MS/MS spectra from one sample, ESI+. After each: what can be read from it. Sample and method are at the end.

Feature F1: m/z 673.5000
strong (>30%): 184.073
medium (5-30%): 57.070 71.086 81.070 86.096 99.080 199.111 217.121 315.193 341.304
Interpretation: Low-mass fragments fit 99.080 C6H11O+, 86.096 C5H12N+, 81.070 C6H9+, 71.086 C5H11+, 57.070 C4H9+. Formula: undetermined. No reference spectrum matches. Retention 491 s.

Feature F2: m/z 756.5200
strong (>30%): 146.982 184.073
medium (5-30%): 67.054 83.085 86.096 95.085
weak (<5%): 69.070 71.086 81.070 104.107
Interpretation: Low-mass fragments fit 95.085 C7H11+, 86.096 C5H12N+, 83.085 C6H11+, 67.054 C5H7+. Formula: undetermined. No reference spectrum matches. Retention 495 s.

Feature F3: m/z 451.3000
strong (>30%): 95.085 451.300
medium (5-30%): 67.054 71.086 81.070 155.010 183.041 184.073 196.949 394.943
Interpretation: Low-mass fragments fit 95.085 C7H11+, 81.070 C6H9+, 71.086 C5H11+, 67.054 C5H7+. Formula: undetermined. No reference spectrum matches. Retention 498 s.

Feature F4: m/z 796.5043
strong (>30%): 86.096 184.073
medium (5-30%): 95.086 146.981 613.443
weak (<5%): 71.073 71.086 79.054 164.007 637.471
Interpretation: Low-mass fragments fit 95.086 C7H11+, 86.096 C5H12N+. Formula: undetermined. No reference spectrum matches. Retention 500 s.

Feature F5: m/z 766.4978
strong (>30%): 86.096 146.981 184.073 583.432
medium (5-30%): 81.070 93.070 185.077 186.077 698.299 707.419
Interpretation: A weak lead: PC 34:6;O, C42H72NO9P, [M+H]+. This scan alone may not settle the call. Retention 501 s.
Assigned peaks: 583.432 = C30H64O8P+ loss of C12H9NO; 184.073 = C5H15NO4P+; 93.070 = C7H9+; 86.096 = C5H12N+; 81.070 = C6H9+

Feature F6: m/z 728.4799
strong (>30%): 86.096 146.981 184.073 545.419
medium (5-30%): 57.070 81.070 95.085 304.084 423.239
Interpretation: Low-mass fragments fit 95.085 C7H11+, 86.096 C5H12N+, 81.070 C6H9+, 57.070 C4H9+. Ranked ion formulas (unconfirmed): C37H72NNaO9P+ (score 0.11, explains 100%). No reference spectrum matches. Retention 502 s.

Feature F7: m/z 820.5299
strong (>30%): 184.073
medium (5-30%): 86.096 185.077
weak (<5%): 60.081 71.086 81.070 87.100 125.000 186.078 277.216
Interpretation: Tentative composition C42H79NO12P+. Retention 528 s.
Assigned peaks: 184.073 = C5H15NO4P+; 125.000 = C2H6O4P+; 86.096 = C5H12N+

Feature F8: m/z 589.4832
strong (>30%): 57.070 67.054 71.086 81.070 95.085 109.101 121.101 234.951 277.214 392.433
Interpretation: Low-mass fragments fit 121.101 C9H13+, 109.101 C8H13+, 95.085 C7H11+, 81.070 C6H9+, 71.086 C5H11+, 67.054 C5H7+, 57.070 C4H9+. Ranked ion formulas (unconfirmed): C38H61N4O+ (score 0.20, explains 70%). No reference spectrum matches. Retention 564 s.

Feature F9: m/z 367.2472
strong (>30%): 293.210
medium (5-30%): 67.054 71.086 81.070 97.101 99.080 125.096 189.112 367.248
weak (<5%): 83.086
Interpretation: Composition C21H35O5+; not identified further. This scan alone may not settle the call. Retention 572 s.
Assigned peaks: 367.248 = C21H35O5+ (precursor); 293.210 = C18H29O3+ loss of C3H6O2; 189.112 = C9H17O4+ loss of C12H18O; 125.096 = C8H13O+; 99.080 = C6H11O+; 97.101 = C7H13+; 83.086 = C6H11+; 81.070 = C6H9+; 71.086 = C5H11+; 67.054 = C5H7+

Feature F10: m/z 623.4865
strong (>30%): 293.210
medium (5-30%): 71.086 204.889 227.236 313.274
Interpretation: Tentative composition C37H67O7+. Retention 574 s.
Ranked candidates for C37H66O7 [M+H]+: 33% Squamostatin-D, CCCCCCCCCCC(O)C1CCC(C(O)CCC(O)C2CCC(CCCCCCCCCC3=CC(C)OC3=O)O2)O1; 67% none of these
Assigned peaks: 313.274 = C19H37O3+; 293.210 = C18H29O3+; 227.236 = C15H31O+; 71.086 = C5H11+

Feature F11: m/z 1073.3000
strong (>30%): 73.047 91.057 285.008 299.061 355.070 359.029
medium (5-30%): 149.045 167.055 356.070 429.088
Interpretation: Likely siloxane background ion. Retention 584 s.

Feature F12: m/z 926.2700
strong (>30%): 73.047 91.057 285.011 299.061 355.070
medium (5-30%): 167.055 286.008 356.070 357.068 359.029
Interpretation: Likely siloxane background ion. Retention 614 s.

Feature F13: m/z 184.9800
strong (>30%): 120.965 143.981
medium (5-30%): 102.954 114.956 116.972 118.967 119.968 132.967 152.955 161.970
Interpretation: Likely inorganic or metal-containing ion. Retention 669 s.

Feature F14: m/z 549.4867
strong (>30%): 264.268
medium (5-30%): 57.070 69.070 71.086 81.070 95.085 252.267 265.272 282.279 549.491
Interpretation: Tentative composition C35H65O4+. This scan alone may not settle the call. Some main peaks are unassigned, so the spectrum may be mixed. Retention 672 s.

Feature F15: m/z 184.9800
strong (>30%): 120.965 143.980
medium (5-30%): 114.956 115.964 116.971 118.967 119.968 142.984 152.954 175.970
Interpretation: Likely inorganic or metal-containing ion. Retention 699 s.

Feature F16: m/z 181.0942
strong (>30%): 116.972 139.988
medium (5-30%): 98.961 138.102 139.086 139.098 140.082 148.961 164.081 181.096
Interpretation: Tentative composition C7H14N2NaO2+. Some main peaks are unassigned, so the spectrum may be mixed. Retention 704 s.

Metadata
Organism or sample type: Mus musculus
Acquired on: Q Exactive
Preparation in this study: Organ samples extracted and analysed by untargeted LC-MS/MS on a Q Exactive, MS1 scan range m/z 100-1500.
Sex: female
Material: thymus
Title: ABX 3D Mouse Plates 22-28
Repository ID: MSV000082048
